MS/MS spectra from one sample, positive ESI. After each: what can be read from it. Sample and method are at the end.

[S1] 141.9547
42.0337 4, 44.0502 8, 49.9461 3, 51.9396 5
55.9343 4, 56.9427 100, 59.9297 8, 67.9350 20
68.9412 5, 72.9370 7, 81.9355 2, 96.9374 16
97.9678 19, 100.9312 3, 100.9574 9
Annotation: Reads as inorganic or metal-containing ion.

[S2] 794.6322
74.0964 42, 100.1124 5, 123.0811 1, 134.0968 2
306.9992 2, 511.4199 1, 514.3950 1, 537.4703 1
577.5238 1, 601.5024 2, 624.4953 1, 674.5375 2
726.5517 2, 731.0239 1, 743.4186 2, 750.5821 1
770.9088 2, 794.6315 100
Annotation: Low-mass fragments fit 134.0968 C9H12N+, 100.1124 C6H14N+, 74.0964 C4H12N+.

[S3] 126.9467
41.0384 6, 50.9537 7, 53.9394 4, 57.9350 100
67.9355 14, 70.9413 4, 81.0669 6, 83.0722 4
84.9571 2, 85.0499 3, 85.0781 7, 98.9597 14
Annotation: Reads as inorganic or metal-containing ion.

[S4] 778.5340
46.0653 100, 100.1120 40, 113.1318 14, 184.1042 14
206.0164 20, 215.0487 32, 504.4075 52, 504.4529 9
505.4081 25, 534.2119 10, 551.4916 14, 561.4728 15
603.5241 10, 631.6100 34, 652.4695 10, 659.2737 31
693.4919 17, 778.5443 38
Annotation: Low-mass fragments fit 113.1318 C8H17+, 100.1120 C6H14N+, 46.0653 C2H8N+.

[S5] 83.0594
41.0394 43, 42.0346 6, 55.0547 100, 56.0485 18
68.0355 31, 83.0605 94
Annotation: Likely formula C4H6N2 ([M+H]+, ion C4H7N2+).

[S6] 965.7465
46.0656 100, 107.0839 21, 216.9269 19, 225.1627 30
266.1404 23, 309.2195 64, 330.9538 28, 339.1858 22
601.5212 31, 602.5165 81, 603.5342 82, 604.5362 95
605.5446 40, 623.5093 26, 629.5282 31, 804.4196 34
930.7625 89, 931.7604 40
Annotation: Mass differences fit H2S to 931.7604. Low-mass fragments fit 46.0656 C2H8N+.

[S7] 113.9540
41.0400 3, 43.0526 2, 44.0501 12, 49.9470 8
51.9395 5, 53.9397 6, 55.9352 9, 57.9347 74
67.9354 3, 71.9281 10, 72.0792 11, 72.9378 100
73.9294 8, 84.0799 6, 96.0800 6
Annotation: Reads as inorganic or metal-containing ion.

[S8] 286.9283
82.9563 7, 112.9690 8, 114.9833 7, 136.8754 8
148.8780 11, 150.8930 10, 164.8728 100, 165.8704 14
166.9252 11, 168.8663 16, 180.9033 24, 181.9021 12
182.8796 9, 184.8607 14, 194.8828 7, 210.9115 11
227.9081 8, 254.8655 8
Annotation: Reads as inorganic or metal-containing ion.

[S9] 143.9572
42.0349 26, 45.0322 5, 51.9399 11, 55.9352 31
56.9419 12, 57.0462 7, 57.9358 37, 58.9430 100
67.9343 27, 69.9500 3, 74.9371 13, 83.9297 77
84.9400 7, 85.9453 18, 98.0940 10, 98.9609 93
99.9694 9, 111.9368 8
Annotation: Reads as inorganic or metal-containing ion.

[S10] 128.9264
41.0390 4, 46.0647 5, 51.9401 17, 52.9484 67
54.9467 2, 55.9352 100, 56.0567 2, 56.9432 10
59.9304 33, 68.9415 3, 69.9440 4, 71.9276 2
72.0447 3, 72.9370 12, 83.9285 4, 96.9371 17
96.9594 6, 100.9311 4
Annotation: Reads as inorganic or metal-containing ion.

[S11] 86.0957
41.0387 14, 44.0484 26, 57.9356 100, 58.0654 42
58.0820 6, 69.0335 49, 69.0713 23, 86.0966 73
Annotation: Likely formula C5H11N ([M+H]+, ion C5H12N+).

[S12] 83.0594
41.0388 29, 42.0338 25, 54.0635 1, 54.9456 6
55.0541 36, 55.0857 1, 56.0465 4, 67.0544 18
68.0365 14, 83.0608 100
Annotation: The ion is C4H7N2+.
Peaks:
  41.0388 C3H5+
  42.0338 C2H4N+
  83.0608 C4H7N2+ (precursor)

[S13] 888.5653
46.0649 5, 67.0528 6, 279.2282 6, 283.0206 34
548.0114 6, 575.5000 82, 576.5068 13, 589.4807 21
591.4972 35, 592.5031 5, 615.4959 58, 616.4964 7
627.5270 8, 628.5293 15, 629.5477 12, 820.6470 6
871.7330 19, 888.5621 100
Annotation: Low-mass fragments fit 46.0649 C2H8N+.

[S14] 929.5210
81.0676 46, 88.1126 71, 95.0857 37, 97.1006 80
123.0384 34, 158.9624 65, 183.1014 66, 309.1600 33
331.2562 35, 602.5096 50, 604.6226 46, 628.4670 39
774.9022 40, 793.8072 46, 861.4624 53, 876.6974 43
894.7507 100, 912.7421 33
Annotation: Low-mass fragments fit 97.1006 C7H13+, 95.0857 C7H11+, 88.1126 C5H14N+.

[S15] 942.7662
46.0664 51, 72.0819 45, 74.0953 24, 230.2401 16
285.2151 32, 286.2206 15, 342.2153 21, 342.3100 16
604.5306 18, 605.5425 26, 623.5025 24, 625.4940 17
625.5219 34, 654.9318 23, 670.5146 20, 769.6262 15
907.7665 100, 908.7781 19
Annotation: Mass differences fit H2S to 908.7781. Low-mass fragments fit 74.0953 C4H12N+, 72.0819 C4H10N+.

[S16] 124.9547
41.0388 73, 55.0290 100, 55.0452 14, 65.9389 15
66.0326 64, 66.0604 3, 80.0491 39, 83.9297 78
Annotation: Unknown.

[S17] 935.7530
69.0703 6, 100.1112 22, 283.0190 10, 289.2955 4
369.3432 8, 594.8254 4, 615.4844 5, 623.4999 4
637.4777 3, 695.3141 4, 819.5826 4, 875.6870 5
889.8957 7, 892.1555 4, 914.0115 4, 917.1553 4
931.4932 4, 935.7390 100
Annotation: Low-mass fragments fit 100.1112 C6H14N+, 69.0703 C5H9+.

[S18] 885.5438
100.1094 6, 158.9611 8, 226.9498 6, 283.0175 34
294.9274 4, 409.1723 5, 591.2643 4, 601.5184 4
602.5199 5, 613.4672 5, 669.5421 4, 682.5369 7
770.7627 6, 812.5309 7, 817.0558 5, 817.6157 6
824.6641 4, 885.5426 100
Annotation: Probably PI 36:2, C45H83O13P, as [M+Na]+.
Peaks:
  283.0175 C6H13NaO9P+
  885.5426 C45H83NaO13P+ (precursor)

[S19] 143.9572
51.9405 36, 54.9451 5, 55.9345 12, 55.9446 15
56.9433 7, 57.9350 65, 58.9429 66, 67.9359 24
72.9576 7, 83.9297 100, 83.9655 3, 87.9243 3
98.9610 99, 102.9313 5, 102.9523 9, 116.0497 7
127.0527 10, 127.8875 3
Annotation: Reads as inorganic or metal-containing ion.

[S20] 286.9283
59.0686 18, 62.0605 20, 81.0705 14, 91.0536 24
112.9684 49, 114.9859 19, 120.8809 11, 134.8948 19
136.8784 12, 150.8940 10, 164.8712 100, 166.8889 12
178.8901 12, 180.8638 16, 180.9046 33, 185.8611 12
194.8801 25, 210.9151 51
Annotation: Reads as inorganic or metal-containing ion. A better scan would help confirm this.

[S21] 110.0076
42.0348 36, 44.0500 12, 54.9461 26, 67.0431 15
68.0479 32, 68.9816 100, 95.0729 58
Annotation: No confident match or formula.

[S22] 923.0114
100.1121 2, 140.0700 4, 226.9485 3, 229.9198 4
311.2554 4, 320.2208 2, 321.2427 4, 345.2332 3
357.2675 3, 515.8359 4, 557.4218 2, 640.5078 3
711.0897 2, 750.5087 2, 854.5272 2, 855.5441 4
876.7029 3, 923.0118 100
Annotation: Low-mass fragments fit 100.1121 C6H14N+.

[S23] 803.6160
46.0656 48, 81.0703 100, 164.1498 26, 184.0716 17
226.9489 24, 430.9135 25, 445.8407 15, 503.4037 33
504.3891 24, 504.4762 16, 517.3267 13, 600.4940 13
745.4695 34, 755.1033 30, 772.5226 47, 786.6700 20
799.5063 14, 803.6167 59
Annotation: Low-mass fragments fit 81.0703 C6H9+, 46.0656 C2H8N+.

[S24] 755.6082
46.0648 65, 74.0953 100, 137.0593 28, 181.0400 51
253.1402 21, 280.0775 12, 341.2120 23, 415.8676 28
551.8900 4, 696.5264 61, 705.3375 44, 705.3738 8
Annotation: Low-mass fragments fit 74.0953 C4H12N+, 46.0648 C2H8N+.

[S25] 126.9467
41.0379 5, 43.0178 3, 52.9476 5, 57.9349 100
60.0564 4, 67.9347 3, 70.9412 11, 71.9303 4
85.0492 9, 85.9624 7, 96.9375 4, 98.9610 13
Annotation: Reads as inorganic or metal-containing ion.

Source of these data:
Sample origin: Homo sapiens
Mass spectrometer: 6545 Q-TOF LC/MS
Title: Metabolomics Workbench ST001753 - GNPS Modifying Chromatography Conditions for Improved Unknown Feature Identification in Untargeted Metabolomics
Keywords: GNPS
Accession: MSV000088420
